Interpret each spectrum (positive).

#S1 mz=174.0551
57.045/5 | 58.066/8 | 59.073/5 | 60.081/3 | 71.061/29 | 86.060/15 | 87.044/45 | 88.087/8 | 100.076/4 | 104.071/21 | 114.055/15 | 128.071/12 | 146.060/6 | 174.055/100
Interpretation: C10H8NO2+; most likely C10H7NO2 as [M+H]+. No structure assigned. Retention 0.4 min.

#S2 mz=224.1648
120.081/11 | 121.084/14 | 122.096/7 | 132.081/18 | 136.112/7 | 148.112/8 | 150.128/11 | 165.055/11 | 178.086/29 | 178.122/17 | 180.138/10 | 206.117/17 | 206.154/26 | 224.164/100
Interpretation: Tentative composition C13H22NO2+. Confidence 0.77. Retention 0.6 min.
Chance of each structure for C13H21NO2 [M+H]+: 1-[N-(2-hydroxypropyl)-4-methylanilino]propan-2-ol, Cc1ccc(N(CC(C)O)CC(C)O)cc1: 0.11; something else: 0.89
Peak assignments: 224.164 precursor; 206.154 C13H20NO+ (H2O lost); 180.138 C11H18NO+ (C2H4O lost); 178.122 C11H16NO+ (C2H6O lost); 150.128 C10H16N+ (C3H6O2 lost); 148.112 C10H14N+ (C3H8O2 lost); 136.112 C9H14N+ (C4H8O2 lost); 122.096 C8H12N+ (C5H10O2 lost); 120.081 C8H10N+ (C5H12O2 lost)

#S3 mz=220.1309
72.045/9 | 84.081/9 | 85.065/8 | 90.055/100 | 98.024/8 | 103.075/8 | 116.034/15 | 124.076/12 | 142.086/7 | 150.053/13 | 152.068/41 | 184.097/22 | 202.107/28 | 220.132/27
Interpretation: C11H19NNaO2+; most likely C11H19NO2 as [M+Na]+. No structure assigned. Another ion of the same compound would help confirm this. Confidence 0.89. Retention 0.6 min.
Peak assignments: 220.132 precursor; 152.068 C6H11NNaO2+ (C5H8 lost); 150.053 C6H9NNaO2+ (C5H10 lost); 142.086 C7H12NO2+ (C4H7Na lost); 124.076 C7H10NO+ (C4H9NaO lost); 103.075 C5H11O2+ (C6H8NNa lost); 98.024 C4H4NO2+ (C7H15Na lost); 90.055 C3H8NO2+ (C8H11Na lost); 85.065 C5H9O+ (C6H10NNaO lost); 84.081 C5H10N+ (C6H9NaO2 lost); 72.045 C3H6NO+ (C8H13NaO lost)

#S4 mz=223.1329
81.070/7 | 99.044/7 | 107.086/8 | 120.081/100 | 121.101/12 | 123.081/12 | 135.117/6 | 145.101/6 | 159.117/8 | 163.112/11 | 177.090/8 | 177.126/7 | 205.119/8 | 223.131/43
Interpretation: Neutral losses: C2H4O2 to 163.112. Low-mass fragments fit 163.112 C11H15O+, 123.081 C8H11O+, 107.086 C8H11+, 99.044 C5H7O2+, 81.070 C6H9+. Retention 0.7 min.

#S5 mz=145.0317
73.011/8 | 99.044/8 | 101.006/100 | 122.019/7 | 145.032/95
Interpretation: C6H9O2S+; most likely C6H8O2S as [M+H]+. No structure assigned. Confidence 0.76. Retention 0.7 min.
Chance of each structure for C6H8O2S [M+H]+: 1-thiophen-3-yloxyethanol, CC(O)Oc1ccsc1: 0.09; 2,3,7,7a-tetrahydrothieno[3,4-b][1,4]dioxine, C1=C2OCCOC2CS1: 0.03; something else: 0.88
Peak assignments: 145.032 precursor; 101.006 C4H5OS+ (C2H4O lost); 99.044 C5H7O2+ (CH2S lost); 73.011 C3H5S+ (C3H4O2 lost)

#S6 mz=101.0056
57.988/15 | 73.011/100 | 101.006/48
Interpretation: Tentative composition C4H5OS+. Confidence 0.79. Retention 0.7 min.
Chance of each structure for C4H6O2S [M+H-H2O]+: 3-Methylthioacrylic acid, CSC=CC(=O)O: 0.11; something else: 0.89
Peak assignments: 101.006 precursor; 73.011 C3H5S+ (CO lost)

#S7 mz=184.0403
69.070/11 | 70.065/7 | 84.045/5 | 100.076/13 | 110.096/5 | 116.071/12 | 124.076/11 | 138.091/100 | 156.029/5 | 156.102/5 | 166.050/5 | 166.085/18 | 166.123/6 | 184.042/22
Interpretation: No confident match or formula. Retention 0.7 min.

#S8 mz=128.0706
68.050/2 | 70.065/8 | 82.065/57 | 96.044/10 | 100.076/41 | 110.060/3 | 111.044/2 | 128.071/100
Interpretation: The ion is C6H10NO2+. This scan alone may not settle the call. Confidence 0.98. Retention 0.8 min.
Peak assignments: 128.071 precursor; 110.060 C6H8NO+ (H2O lost); 100.076 C5H10NO+ (CO lost); 96.044 C5H6NO+ (CH4O lost); 82.065 C5H8N+ (CH2O2 lost); 70.065 C4H8N+ (C2H2O2 lost)

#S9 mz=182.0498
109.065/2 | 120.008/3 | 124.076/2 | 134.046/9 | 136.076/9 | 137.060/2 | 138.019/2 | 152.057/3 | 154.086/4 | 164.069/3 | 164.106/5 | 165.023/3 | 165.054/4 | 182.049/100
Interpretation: Tentative composition C6H8N5S+. This spectrum alone may not be enough to confirm it. Retention 0.8 min.

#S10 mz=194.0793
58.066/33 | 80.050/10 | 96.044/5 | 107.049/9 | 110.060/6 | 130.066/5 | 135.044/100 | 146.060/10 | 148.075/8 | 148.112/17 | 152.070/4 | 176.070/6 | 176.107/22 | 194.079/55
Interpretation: Low-mass fragments fit 148.075 C9H10NO+, 110.060 C6H8NO+, 107.049 C7H7O+, 80.050 C5H6N+, 58.066 C3H8N+. Retention 0.8 min.

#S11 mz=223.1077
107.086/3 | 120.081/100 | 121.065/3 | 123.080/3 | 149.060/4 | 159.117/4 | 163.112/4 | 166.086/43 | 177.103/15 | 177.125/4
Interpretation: [M+H]+ of C11H14N2O3; probably Glycyl-phenylalanine, NCC(=O)NC(Cc1ccccc1)C(=O)O or a near isomer. Confidence 0.89. Retention 0.8 min.
Chance of each structure for C11H14N2O3 [M+H]+: Glycyl-phenylalanine, NCC(=O)NC(Cc1ccccc1)C(=O)O: 0.89; something else: 0.11
Peak assignments: 177.103 C10H13N2O+ (CH2O2 lost); 166.086 C9H12NO2+ (C2H3NO lost); 149.060 C9H9O2+ (C2H6N2O lost); 120.081 C8H10N+ (C3H5NO3 lost)

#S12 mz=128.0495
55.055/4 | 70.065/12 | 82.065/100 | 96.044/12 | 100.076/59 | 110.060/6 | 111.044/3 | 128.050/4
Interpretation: The ion is C9H6N+. Another ion of the same compound would help confirm this. Much of the strong signal is not assigned to this ion. Retention 0.8 min.

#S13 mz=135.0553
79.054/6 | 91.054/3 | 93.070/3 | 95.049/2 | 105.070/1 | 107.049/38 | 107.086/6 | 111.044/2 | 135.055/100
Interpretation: C7H7N2O+; most likely C7H6N2O as [M+H]+. No structure assigned. Retention 0.9 min.

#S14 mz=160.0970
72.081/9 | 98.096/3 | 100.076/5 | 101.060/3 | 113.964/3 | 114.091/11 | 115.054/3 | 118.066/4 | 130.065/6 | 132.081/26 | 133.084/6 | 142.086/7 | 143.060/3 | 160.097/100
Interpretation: The ion is C7H14NO3+. Retention 0.9 min.

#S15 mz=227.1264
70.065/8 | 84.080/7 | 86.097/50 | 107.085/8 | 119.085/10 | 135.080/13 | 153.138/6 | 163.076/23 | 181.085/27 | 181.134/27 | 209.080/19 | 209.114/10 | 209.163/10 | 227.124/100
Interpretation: Neutral losses: C2H6O to 181.085. Low-mass fragments fit 135.080 C9H11O+, 86.097 C5H12N+, 84.080 C5H10N+, 70.065 C4H8N+. Commonly read as 86.097 (leucine or isoleucine immonium), 70.065 (proline immonium), though other structures fit. Retention 0.9 min.

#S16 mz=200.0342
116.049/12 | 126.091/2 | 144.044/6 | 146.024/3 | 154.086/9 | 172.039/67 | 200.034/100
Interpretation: Tentative composition C11H6NO3+. Confidence 0.76. Retention 1.0 min.
Chance of each structure: 2-(2,5-dioxopyrrol-1-yl)benzoic acid, O=C(O)c1ccccc1N1C(=O)C=CC1=O as [M+H-H2O]+: 0.28; furo[3,2-g]quinoline-4,9-dione, O=C1c2cccnc2C(=O)c2occc21 as [M+H]+: 0.04; something else: 0.68
Peak assignments: 200.034 precursor; 172.039 C10H6NO2+ (CO lost); 144.044 C9H6NO+ (C2O2 lost); 116.049 C8H6N+ (C3O3 lost)

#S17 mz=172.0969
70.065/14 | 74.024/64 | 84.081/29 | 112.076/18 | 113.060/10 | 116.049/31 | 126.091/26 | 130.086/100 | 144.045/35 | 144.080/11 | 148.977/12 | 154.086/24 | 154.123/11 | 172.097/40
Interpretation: C8H14NO3+; most likely C8H13NO3 as [M+H]+. No structure assigned. Confidence 0.70. Retention 1.0 min.
Peak assignments: 172.097 precursor; 154.086 C8H12NO2+ (H2O lost); 130.086 C6H12NO2+ (C2H2O lost); 126.091 C7H12NO+ (CH2O2 lost); 113.060 C6H9O2+ (C2H5NO lost); 112.076 C6H10NO+ (C2H4O2 lost); 84.081 C5H10N+ (C3H4O3 lost); 74.024 C2H4NO2+ (C6H10O lost); 70.065 C4H8N+ (C4H6O3 lost)

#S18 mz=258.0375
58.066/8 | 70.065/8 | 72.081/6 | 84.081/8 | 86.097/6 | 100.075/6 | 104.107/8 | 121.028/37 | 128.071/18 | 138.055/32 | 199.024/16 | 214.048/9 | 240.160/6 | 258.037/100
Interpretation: Formula candidates: C7H13ClNO7+ 0.10. Neutral losses: CO2 to 214.048. Low-mass fragments fit 138.055 C7H8NO2+, 100.075 C5H10NO+, 72.081 C4H10N+, 70.065 C4H8N+, 58.066 C3H8N+. Commonly read as 70.065 (proline immonium), though other structures fit. Retention 1.0 min.

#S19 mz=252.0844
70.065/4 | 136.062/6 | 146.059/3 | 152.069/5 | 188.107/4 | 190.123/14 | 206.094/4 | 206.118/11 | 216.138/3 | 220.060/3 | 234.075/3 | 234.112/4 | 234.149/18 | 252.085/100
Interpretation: Tentative composition C10H15NNaO5+. Another ion of the same compound would help confirm this. Retention 1.0 min.

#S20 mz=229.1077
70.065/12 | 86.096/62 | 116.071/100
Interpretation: Low-mass fragments fit 86.096 C5H12N+, 70.065 C4H8N+. Commonly read as 86.096 (leucine or isoleucine immonium), though other structures fit. Retention 1.0 min.

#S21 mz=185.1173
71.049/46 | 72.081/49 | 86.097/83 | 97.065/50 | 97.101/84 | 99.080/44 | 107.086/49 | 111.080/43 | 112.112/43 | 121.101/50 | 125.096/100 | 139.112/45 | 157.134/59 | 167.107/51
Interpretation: Neutral losses: H2O to 167.107, CH2O2 to 139.112, C2H4O2 to 125.096. Low-mass fragments fit 167.107 C10H15O2+, 139.112 C9H15O+, 125.096 C8H13O+, 112.112 C7H14N+, 111.080 C7H11O+, 107.086 C8H11+, 99.080 C6H11O+, 97.101 C7H13+, 97.065 C6H9O+, 71.049 C4H7O+. Retention 1.0 min.

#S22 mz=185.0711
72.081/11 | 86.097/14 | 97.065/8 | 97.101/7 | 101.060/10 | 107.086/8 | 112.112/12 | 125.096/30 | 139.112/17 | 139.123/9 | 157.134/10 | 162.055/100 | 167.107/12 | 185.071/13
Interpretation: The ion is C11H9N2O+. Another ion of the same compound would help confirm this. Much of the strong signal is not assigned to this ion. Retention 1.1 min.

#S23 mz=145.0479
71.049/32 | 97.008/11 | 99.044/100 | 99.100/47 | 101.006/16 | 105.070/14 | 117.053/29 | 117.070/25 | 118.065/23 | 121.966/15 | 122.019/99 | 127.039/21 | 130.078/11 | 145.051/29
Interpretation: The ion is C6H9O4+. Retention 1.2 min.

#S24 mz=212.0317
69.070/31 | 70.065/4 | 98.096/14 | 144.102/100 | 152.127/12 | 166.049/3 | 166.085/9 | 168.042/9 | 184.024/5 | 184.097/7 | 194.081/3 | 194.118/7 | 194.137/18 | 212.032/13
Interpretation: Tentative composition C10H7NNaO3+. Another ion of the same compound would help confirm this. Much of the strong signal is not assigned to this ion. Retention 1.2 min.

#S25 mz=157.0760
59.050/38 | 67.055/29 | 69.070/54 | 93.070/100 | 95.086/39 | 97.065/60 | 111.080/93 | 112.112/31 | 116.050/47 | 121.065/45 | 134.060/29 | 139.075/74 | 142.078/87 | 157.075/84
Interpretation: The ion is C10H9N2+. This scan alone may not settle the call. Retention 1.2 min.

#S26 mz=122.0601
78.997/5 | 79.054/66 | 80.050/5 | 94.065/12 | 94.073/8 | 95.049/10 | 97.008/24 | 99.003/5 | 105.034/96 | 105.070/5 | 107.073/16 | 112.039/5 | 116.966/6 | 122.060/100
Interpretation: [M+H]+ of C7H7NO; a weak lead is Benzamide, NC(=O)c1ccccc1 or something close to it. Confidence 0.51. Retention 1.2 min.
Chance of each structure for C7H7NO [M+H]+: Benzamide, NC(=O)c1ccccc1: 0.22; 4-azatricyclo[3.3.0.02,8]oct-6-en-3-one, O=C1NC2C=CC3C1C23: 0.07; something else: 0.71
Peak assignments: 122.060 precursor; 105.034 C7H5O+ (NH3 lost); 95.049 C6H7O+ (HCN lost); 94.065 C6H8N+ (CO lost); 80.050 C5H6N+ (C2H2O lost); 79.054 C6H7+ (HNCO lost)

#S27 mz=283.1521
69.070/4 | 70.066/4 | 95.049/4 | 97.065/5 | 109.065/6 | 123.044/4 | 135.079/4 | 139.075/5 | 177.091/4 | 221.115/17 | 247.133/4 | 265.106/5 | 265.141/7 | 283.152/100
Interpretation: Neutral losses: H2O to 265.141. Low-mass fragments fit 123.044 C7H7O2+, 109.065 C7H9O+, 97.065 C6H9O+, 95.049 C6H7O+, 70.066 C4H8N+, 69.070 C5H9+. Commonly read as 70.066 (proline immonium), though other structures fit. Retention 1.4 min.

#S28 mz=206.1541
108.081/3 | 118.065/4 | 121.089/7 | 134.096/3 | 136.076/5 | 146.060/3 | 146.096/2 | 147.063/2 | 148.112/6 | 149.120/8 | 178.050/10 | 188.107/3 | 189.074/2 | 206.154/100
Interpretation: C13H20NO+; most likely C13H19NO as [M+H]+. No structure assigned. Confidence 0.78. Retention 1.4 min.
Peak assignments: 206.154 precursor; 148.112 C10H14N+ (C3H6O lost); 146.096 C10H12N+ (C3H8O lost); 136.076 C8H10NO+ (C5H10 lost); 134.096 C9H12N+ (C4H8O lost); 118.065 C8H8N+ (C5H12O lost); 108.081 C7H10N+ (C6H10O lost)

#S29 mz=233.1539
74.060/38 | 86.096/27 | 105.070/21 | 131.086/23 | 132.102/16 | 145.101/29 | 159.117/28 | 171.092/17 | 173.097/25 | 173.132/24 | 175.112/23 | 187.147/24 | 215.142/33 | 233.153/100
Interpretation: Neutral losses: C2H4O2 to 173.132. Low-mass fragments fit 173.132 C13H17+, 105.070 C8H9+, 86.096 C5H12N+. Commonly read as 86.096 (leucine or isoleucine immonium), though other structures fit. Retention 1.5 min.

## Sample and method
Source given for the study: environmental samples
Mass spectrometer: Q Exactive
Method: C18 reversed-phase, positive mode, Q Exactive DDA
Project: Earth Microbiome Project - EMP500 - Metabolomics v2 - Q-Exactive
